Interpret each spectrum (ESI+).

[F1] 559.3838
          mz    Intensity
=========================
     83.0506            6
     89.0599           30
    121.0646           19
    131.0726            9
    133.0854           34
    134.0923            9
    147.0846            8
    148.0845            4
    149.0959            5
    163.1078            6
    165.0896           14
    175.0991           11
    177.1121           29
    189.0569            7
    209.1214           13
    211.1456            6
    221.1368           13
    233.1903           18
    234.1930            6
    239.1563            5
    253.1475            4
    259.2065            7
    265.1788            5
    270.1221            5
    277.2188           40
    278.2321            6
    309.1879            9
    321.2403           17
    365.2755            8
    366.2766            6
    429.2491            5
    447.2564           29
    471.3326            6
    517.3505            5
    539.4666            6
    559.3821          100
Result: Composition C30H55O9+; not identified further. Likely class: Benzene and substituted derivatives. (p = 0.98). Eluted at 7.7 min.
Peak formulas, by exact mass: m/z 89.0599 C4H9O2+; m/z 121.0646 C8H9O+; m/z 149.0959 C10H13O+; m/z 211.1456 C16H19+; m/z 221.1368 C10H21O5+; m/z 259.2065 C18H27O+; m/z 265.1788 C16H25O3+; m/z 309.1879 C14H29O7+; m/z 321.2403 C20H33O3+; m/z 429.2491 C22H37O8+; m/z 447.2564 C22H39O9+; m/z 471.3326 C26H47O7+ loss of C4H8O2; m/z 559.3821 C30H55O9+ precursor

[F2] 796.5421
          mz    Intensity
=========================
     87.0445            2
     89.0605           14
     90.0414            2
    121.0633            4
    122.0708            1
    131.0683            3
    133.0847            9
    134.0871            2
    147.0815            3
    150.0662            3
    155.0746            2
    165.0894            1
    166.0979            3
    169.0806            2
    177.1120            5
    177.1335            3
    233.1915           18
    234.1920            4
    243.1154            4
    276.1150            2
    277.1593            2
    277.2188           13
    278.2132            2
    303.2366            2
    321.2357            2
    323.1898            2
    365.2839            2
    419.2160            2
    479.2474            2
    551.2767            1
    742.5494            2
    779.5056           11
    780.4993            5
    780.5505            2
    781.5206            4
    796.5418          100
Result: Composition C40H78NO14+; not identified further. (p = 0.96). Eluted at 7.7 min.
Peak formulas, by exact mass: m/z 87.0445 C4H7O2+; m/z 89.0605 C4H9O2+; m/z 121.0633 C8H9O+; m/z 131.0683 C6H11O3+; m/z 243.1154 C19H15+; m/z 277.1593 C20H21O+; m/z 365.2839 C26H37O+; m/z 419.2160 C27H31O4+; m/z 479.2474 C22H39O11+; m/z 779.5056 C40H75O14+ loss of NH3; m/z 796.5418 C40H78NO14+ precursor

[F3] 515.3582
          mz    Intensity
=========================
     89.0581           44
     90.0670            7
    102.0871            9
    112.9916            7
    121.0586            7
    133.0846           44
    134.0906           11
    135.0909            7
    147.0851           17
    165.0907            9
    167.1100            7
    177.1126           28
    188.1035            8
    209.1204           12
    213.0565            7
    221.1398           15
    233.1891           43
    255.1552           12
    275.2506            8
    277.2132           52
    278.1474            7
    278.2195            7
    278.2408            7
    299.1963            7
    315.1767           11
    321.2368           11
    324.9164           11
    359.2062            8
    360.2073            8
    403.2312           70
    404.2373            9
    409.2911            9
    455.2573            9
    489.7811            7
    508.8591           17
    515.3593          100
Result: Tentative composition C28H51O8+. (p = 0.54). Eluted at 7.7 min.
Peak formulas, by exact mass: m/z 277.2132 C18H29O2+; m/z 315.1767 C16H27O6+; m/z 359.2062 C18H31O7+; m/z 403.2312 C20H35O8+; m/z 409.2911 C24H41O5+; m/z 515.3593 C28H51O8+ precursor
Possible structures for C28H50O8 [M+H]+ (probability): CCCCCCCCc1ccc(OCCOCCOCCOCCOCCOCCOCCO)cc1 (0.20); CC(C)(C)CC(C)(C)c1ccc(OCCOCCOCCOCCOCCOCCOCCO)cc1 (0.10); CCCCCCCCc1ccc(C(O)COCCOCCOCCOCCOCCOCCO)cc1 (0.09); CCCCCC(C)(C)c1ccc(OCCOCCOCCOCCOCCOCCOCCO)cc1 (0.06); other (0.55)

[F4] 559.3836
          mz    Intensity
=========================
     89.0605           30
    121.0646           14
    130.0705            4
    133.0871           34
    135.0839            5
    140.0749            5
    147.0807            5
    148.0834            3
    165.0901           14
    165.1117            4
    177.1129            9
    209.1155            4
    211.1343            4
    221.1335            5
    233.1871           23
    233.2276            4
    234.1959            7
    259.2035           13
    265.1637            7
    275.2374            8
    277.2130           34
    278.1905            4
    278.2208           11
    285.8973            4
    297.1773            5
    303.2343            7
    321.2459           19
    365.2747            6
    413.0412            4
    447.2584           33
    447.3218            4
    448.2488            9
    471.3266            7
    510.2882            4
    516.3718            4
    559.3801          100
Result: Tentatively Anapoe-X-114, CC(C)(C)CC(C)(C)c1ccc(OCCOCCOCCOCCOCCOCCOCCOCCO)cc1 or a related isomer (C30H54O9, [M+H]+). Likely class: Benzene and substituted derivatives. (p = 0.51). Eluted at 7.6 min.
Peak formulas, by exact mass: m/z 89.0605 C4H9O2+; m/z 121.0646 C8H9O+; m/z 147.0807 C10H11O+; m/z 165.1117 C7H17O4+; m/z 209.1155 C12H17O3+; m/z 221.1335 C17H17+; m/z 233.2276 C17H29+; m/z 259.2035 C18H27O+; m/z 265.1637 C12H25O6+; m/z 275.2374 C19H31O+; m/z 277.2130 C18H29O2+; m/z 447.2584 C22H39O9+; m/z 471.3266 C26H47O7+ loss of C4H8O2; m/z 559.3801 C30H55O9+ precursor
Possible structures for C30H54O9 [M+H]+ (probability): Anapoe-X-114, CC(C)(C)CC(C)(C)c1ccc(OCCOCCOCCOCCOCCOCCOCCOCCO)cc1 (0.41); other (0.59)

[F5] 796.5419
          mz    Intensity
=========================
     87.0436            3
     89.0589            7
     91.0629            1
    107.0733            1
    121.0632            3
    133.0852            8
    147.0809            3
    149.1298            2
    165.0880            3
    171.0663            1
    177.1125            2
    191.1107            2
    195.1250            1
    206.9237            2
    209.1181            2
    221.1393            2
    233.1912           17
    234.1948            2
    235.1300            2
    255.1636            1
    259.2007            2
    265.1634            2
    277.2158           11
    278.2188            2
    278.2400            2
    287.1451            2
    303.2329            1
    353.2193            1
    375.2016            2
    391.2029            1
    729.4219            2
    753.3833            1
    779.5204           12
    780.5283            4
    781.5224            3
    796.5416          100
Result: Tentatively Triton X-100.13, CC(C)(C)CC(C)(C)c1ccc(OCCOCCOCCOCCOCCOCCOCCOCCOCCOCCOCCOCCOCCO)cc1 or a related isomer (C40H74O14, [M+NH4]+). (p = 0.52). Eluted at 7.6 min.
Peak formulas, by exact mass: m/z 87.0436 C4H7O2+; m/z 89.0589 C4H9O2+; m/z 121.0632 C8H9O+; m/z 147.0809 C10H11O+; m/z 209.1181 C12H17O3+; m/z 221.1393 C10H21O5+; m/z 235.1300 C14H19O3+; m/z 265.1634 C12H25O6+; m/z 277.2158 C18H29O2+; m/z 287.1451 C14H23O6+; m/z 303.2329 C20H31O2+; m/z 375.2016 C18H31O8+; m/z 391.2029 C29H27O+; m/z 796.5416 C40H78NO14+ precursor
Possible structures for C40H74O14 [M+NH4]+ (probability): Triton X-100.13, CC(C)(C)CC(C)(C)c1ccc(OCCOCCOCCOCCOCCOCCOCCOCCOCCOCCOCCOCCOCCO)cc1 (0.32); CCCCCCCCc1ccc(OCCOCCOCCOCCOCCOCCOCCOCCOCCOCCOCCOCCOCCO)cc1 (0.11); other (0.57)

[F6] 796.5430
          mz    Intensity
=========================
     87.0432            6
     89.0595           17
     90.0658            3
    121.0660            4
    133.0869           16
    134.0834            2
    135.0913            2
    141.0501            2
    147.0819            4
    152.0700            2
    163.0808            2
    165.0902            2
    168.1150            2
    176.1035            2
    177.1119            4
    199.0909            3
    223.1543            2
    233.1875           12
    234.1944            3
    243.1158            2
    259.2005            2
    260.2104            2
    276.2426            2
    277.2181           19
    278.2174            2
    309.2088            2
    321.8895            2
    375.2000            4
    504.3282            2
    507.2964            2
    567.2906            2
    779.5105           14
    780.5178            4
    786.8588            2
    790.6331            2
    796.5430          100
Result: Composition C40H78NO14+; not identified further. A better scan would help confirm this. (p = 0.95). Eluted at 7.6 min.
Peak formulas, by exact mass: m/z 87.0432 C4H7O2+; m/z 89.0595 C4H9O2+; m/z 152.0700 C8H10NO2+; m/z 223.1543 C10H23O5+; m/z 243.1158 C19H15+; m/z 375.2000 C18H31O8+; m/z 779.5105 C40H75O14+ loss of NH3; m/z 796.5430 C40H78NO14+ precursor

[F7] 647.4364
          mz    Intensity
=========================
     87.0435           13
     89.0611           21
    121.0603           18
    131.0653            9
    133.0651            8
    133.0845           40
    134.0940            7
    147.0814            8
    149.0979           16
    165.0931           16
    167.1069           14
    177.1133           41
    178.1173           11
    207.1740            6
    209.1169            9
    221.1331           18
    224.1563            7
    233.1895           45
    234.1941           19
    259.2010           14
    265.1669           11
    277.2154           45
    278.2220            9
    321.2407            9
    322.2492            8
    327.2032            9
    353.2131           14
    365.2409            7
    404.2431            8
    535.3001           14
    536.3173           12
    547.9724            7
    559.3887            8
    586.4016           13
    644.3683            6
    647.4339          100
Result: Tentatively Oxtoxynol-10, CC(C)(C)CC(C)(C)c1ccc(OCCOCCOCCOCCOCCOCCOCCOCCOCCOCCO)cc1 or a related isomer (C34H62O11, [M+H]+). (p = 0.51). Eluted at 7.6 min.
Peak formulas, by exact mass: m/z 87.0435 C4H7O2+; m/z 133.0651 C9H9O+; m/z 147.0814 C10H11O+; m/z 167.1069 C10H15O2+; m/z 207.1740 C14H23O+; m/z 209.1169 C12H17O3+; m/z 221.1331 C17H17+; m/z 277.2154 C18H29O2+; m/z 321.2407 C20H33O3+; m/z 327.2032 C14H31O8+; m/z 647.4339 C34H63O11+ precursor
Possible structures for C34H62O11 [M+H]+ (probability): Oxtoxynol-10, CC(C)(C)CC(C)(C)c1ccc(OCCOCCOCCOCCOCCOCCOCCOCCOCCOCCO)cc1 (0.36); CCCCCC(C)(C)c1ccc(OCCOCCOCCOCCOCCOCCOCCOCCOCCOCCO)cc1 (0.06); CCCCCCCCc1ccc(OCCOCCOCCOCCOCCOCCOCCOCCOCCOCCO)cc1 (0.03); other (0.55)

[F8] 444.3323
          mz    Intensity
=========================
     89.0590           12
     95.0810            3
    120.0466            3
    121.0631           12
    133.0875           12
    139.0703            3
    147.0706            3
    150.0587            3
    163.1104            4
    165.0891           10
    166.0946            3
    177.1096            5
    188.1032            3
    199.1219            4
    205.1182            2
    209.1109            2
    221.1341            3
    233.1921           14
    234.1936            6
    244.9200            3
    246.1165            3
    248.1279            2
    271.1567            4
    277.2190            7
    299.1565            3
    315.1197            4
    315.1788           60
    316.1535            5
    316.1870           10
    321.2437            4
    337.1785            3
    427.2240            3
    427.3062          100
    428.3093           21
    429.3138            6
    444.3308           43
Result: [M+NH4]+ of C24H42O6, probably CC(C)(C)CC(C)(C)c1ccc(OCCOCCOCCOCCOCCO)cc1. Likely class: Benzene and substituted derivatives. (p = 0.73). Eluted at 7.6 min.
Peak formulas, by exact mass: m/z 121.0631 C8H9O+; m/z 163.1104 C11H15O+; m/z 315.1788 C16H27O6+ (piece *c1ccc(OCCOCCOCCOCCOCCO)cc1); m/z 427.3062 C24H43O6+ loss of NH3; m/z 444.3308 C24H46NO6+ precursor
Possible structures for C24H42O6 [M+NH4]+ (probability): CC(C)(C)CC(C)(C)c1ccc(OCCOCCOCCOCCOCCO)cc1 (0.73); CCCCCC(C)(C)c1ccc(OCCOCCOCCOCCOCCO)cc1 (0.05); other (0.22)

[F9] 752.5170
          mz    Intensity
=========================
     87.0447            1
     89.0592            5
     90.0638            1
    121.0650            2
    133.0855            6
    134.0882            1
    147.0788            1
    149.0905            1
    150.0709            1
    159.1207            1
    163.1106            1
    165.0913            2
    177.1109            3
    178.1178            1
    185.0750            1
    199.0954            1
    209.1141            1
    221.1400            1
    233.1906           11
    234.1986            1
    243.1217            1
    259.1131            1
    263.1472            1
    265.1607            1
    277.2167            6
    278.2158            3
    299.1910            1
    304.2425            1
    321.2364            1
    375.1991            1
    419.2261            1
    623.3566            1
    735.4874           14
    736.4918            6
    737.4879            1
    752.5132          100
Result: Likely formula C38H70O13 ([M+NH4]+, ion C38H74NO13+). A better scan would help confirm this. (p = 0.83). Eluted at 7.6 min.
Peak formulas, by exact mass: m/z 87.0447 C4H7O2+; m/z 89.0592 C4H9O2+; m/z 121.0650 C8H9O+; m/z 147.0788 C10H11O+; m/z 163.1106 C11H15O+; m/z 199.0954 C10H15O4+; m/z 243.1217 C12H19O5+; m/z 259.1131 C19H15O+; m/z 263.1472 C12H23O6+; m/z 277.2167 C18H29O2+; m/z 375.1991 C18H31O8+; m/z 419.2261 C20H35O9+; m/z 623.3566 C30H55O13+; m/z 735.4874 C38H71O13+ loss of NH3; m/z 752.5132 C38H74NO13+ precursor
Possible structures for C38H70O13 [M+NH4]+ (probability): CC(C)(C)CC(C)(C)c1ccc(OCCOCCOCCOCCOCCOCCOCCOCCOCCOCCOCCOCCO)cc1 (0.42); CCCCCCCCc1ccc(OCCOCCOCCOCCOCCOCCOCCOCCOCCOCCOCCOCCO)cc1 (0.12); other (0.46)

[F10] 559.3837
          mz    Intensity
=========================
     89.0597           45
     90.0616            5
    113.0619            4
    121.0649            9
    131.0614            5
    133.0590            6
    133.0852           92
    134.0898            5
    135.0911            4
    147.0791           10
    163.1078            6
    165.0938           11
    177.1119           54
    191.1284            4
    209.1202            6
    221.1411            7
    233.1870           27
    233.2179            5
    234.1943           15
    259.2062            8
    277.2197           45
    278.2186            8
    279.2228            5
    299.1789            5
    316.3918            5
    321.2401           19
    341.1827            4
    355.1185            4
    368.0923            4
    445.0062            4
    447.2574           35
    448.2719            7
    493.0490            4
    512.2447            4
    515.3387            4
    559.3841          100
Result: Tentatively Anapoe-X-114, CC(C)(C)CC(C)(C)c1ccc(OCCOCCOCCOCCOCCOCCOCCOCCO)cc1 or a related isomer (C30H54O9, [M+H]+). (p = 0.51). Eluted at 7.6 min.
Peak formulas, by exact mass: m/z 89.0597 C4H9O2+; m/z 121.0649 C8H9O+; m/z 147.0791 C10H11O+; m/z 191.1284 C9H19O4+; m/z 259.2062 C18H27O+; m/z 299.1789 C23H23+; m/z 321.2401 C20H33O3+; m/z 447.2574 C22H39O9+; m/z 559.3841 C30H55O9+ precursor
Possible structures for C30H54O9 [M+H]+ (probability): Anapoe-X-114, CC(C)(C)CC(C)(C)c1ccc(OCCOCCOCCOCCOCCOCCOCCOCCO)cc1 (0.41); other (0.59)

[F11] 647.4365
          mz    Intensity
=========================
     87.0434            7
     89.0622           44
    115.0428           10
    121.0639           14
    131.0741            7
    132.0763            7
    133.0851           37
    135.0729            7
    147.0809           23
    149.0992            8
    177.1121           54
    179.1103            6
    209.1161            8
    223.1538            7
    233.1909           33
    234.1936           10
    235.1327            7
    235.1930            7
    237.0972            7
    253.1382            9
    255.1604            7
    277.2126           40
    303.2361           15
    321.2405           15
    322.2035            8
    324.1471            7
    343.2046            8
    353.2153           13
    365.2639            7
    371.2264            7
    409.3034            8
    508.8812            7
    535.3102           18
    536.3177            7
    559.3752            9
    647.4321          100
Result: Tentative composition C34H63O11+. (p = 0.75). Eluted at 7.6 min.
Peak formulas, by exact mass: m/z 87.0434 C4H7O2+; m/z 121.0639 C8H9O+; m/z 147.0809 C10H11O+; m/z 209.1161 C12H17O3+; m/z 223.1538 C10H23O5+; m/z 235.1327 C14H19O3+; m/z 237.0972 C9H17O7+; m/z 255.1604 C14H23O4+; m/z 277.2126 C18H29O2+; m/z 321.2405 C20H33O3+; m/z 343.2046 C25H27O+; m/z 353.2153 C16H33O8+; m/z 365.2639 C22H37O4+; m/z 371.2264 C16H35O9+; m/z 535.3102 C26H47O11+; m/z 647.4321 C34H63O11+ precursor
Possible structures for C34H62O11 [M+H]+ (probability): Oxtoxynol-10, CC(C)(C)CC(C)(C)c1ccc(OCCOCCOCCOCCOCCOCCOCCOCCOCCOCCO)cc1 (0.13); CC(C)(C)c1ccc(OCCOCCOCCOCCOCCOCCOCCOCCOCCOCCO)c(C(C)(C)C)c1 (0.11); CCCCCCCCc1ccc(C(O)COCCOCCOCCOCCOCCOCCOCCOCCOCCO)cc1 (0.05); CCCCCCCCc1ccc(OCCOCCOCCOCCOCCOCCOCCOCCOCCOCCO)cc1 (0.04); other (0.67)

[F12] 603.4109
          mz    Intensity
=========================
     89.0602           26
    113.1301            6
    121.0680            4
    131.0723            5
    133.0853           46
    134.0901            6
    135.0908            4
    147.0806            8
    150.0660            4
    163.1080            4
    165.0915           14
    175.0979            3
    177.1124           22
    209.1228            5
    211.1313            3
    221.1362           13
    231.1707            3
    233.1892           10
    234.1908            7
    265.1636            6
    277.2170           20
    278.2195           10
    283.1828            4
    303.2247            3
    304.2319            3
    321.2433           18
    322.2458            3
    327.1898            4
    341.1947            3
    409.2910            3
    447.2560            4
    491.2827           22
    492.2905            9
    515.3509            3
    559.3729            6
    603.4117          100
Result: Likely formula C32H58O10 ([M+H]+, ion C32H59O10+). A better scan would help confirm this. (p = 0.89). Eluted at 7.6 min.
Peak formulas, by exact mass: m/z 89.0602 C4H9O2+; m/z 147.0806 C10H11O+; m/z 211.1313 C12H19O3+; m/z 221.1362 C10H21O5+; m/z 265.1636 C12H25O6+; m/z 277.2170 C18H29O2+; m/z 321.2433 C20H33O3+; m/z 341.1947 C18H29O6+; m/z 409.2910 C24H41O5+; m/z 447.2560 C22H39O9+; m/z 491.2827 C24H43O10+; m/z 515.3509 C28H51O8+ loss of C4H8O2; m/z 603.4117 C32H59O10+ precursor
Possible structures for C32H58O10 [M+H]+ (probability): Igepal CA, CC(C)(C)CC(C)(C)c1ccc(OCCOCCOCCOCCOCCOCCOCCOCCOCCO)cc1 (0.21); other (0.79)

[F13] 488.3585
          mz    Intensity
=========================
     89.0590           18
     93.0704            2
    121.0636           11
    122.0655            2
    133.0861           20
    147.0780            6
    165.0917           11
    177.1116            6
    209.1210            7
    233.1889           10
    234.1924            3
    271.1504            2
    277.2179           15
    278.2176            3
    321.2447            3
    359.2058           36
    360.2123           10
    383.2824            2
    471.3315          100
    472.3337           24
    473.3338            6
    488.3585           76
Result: [M+NH4]+ of C26H46O7, probably CC(C)(C)CC(C)(C)c1ccc(OCCOCCOCCOCCOCCOCCO)cc1. (p = 0.76). Eluted at 7.6 min.
Peak formulas, by exact mass: m/z 121.0636 C8H9O+; m/z 359.2058 C18H31O7+ (piece *c1ccc(OCCOCCOCCOCCOCCOCCO)cc1); m/z 471.3315 C26H47O7+ loss of NH3; m/z 488.3585 C26H50NO7+ precursor
Possible structures for C26H46O7 [M+NH4]+ (probability): CC(C)(C)CC(C)(C)c1ccc(OCCOCCOCCOCCOCCOCCO)cc1 (0.76); other (0.24)

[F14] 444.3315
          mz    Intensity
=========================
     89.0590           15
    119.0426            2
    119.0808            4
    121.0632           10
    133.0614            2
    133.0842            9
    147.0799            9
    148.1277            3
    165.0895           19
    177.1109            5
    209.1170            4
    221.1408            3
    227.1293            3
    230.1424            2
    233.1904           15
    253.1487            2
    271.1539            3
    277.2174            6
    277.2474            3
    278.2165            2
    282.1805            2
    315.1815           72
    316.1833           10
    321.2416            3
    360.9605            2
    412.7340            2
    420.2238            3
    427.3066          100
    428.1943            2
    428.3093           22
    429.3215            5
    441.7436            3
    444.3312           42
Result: [M+NH4]+ of C24H42O6, probably CC(C)(C)CC(C)(C)c1ccc(OCCOCCOCCOCCOCCO)cc1. Likely class: Benzene and substituted derivatives. (p = 0.74). Eluted at 7.6 min.
Peak formulas, by exact mass: m/z 121.0632 C8H9O+; m/z 147.0799 C10H11O+; m/z 315.1815 C16H27O6+ (piece *c1ccc(OCCOCCOCCOCCOCCO)cc1); m/z 427.3066 C24H43O6+ loss of NH3; m/z 444.3312 C24H46NO6+ precursor
Possible structures for C24H42O6 [M+NH4]+ (probability): CC(C)(C)CC(C)(C)c1ccc(OCCOCCOCCOCCOCCO)cc1 (0.74); CCCCCC(C)(C)c1ccc(OCCOCCOCCOCCOCCO)cc1 (0.05); other (0.21)

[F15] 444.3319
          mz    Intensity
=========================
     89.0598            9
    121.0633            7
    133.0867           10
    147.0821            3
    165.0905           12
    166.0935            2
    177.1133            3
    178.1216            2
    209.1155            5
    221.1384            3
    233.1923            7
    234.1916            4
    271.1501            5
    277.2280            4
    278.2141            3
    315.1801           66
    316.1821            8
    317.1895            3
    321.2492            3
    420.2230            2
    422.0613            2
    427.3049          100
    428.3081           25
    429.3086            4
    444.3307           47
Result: [M+NH4]+ of C24H42O6, probably CC(C)(C)CC(C)(C)c1ccc(OCCOCCOCCOCCOCCO)cc1. Likely class: Benzene and substituted derivatives. (p = 0.74). Eluted at 7.7 min.
Peak formulas, by exact mass: m/z 121.0633 C8H9O+; m/z 209.1155 C12H17O3+; m/z 315.1801 C16H27O6+ (piece *c1ccc(OCCOCCOCCOCCOCCO)cc1); m/z 427.3049 C24H43O6+ loss of NH3; m/z 444.3307 C24H46NO6+ precursor
Possible structures for C24H42O6 [M+NH4]+ (probability): CC(C)(C)CC(C)(C)c1ccc(OCCOCCOCCOCCOCCO)cc1 (0.74); CCCCCC(C)(C)c1ccc(OCCOCCOCCOCCOCCO)cc1 (0.05); other (0.21)

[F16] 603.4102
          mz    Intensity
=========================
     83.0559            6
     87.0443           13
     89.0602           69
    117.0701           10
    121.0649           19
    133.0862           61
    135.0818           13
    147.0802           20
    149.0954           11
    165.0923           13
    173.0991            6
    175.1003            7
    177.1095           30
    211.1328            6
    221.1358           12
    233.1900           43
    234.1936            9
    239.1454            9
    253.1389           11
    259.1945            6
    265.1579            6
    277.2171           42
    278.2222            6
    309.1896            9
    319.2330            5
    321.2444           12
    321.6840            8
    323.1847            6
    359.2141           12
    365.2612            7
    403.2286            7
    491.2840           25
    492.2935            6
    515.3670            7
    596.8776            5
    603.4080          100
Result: Tentatively Igepal CA, CC(C)(C)CC(C)(C)c1ccc(OCCOCCOCCOCCOCCOCCOCCOCCOCCO)cc1 or a related isomer (C32H58O10, [M+H]+). (p = 0.51). Eluted at 7.6 min.
Peak formulas, by exact mass: m/z 87.0443 C4H7O2+; m/z 89.0602 C4H9O2+; m/z 117.0701 C9H9+; m/z 121.0649 C8H9O+; m/z 147.0802 C10H11O+; m/z 149.0954 C10H13O+; m/z 211.1328 C12H19O3+; m/z 221.1358 C10H21O5+; m/z 265.1579 C19H21O+; m/z 277.2171 C18H29O2+; m/z 309.1896 C14H29O7+; m/z 321.2444 C20H33O3+; m/z 323.1847 C18H27O5+; m/z 403.2286 C20H35O8+; m/z 491.2840 C24H43O10+; m/z 603.4080 C32H59O10+ precursor
Possible structures for C32H58O10 [M+H]+ (probability): Igepal CA, CC(C)(C)CC(C)(C)c1ccc(OCCOCCOCCOCCOCCOCCOCCOCCOCCO)cc1 (0.37); CCCCCCCCc1ccc(OCCOCCOCCOCCOCCOCCOCCOCCOCCO)cc1 (0.03); other (0.60)

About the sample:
Species: Citrus sinensis
Acquired on: maXis 4G
Study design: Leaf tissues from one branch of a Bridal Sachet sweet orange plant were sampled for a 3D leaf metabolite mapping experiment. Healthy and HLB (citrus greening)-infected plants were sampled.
Material: leaf
Extract: ethanol (100%)
Study: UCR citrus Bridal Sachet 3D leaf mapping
Tags: citrus, orange, HLB, greening, leaf
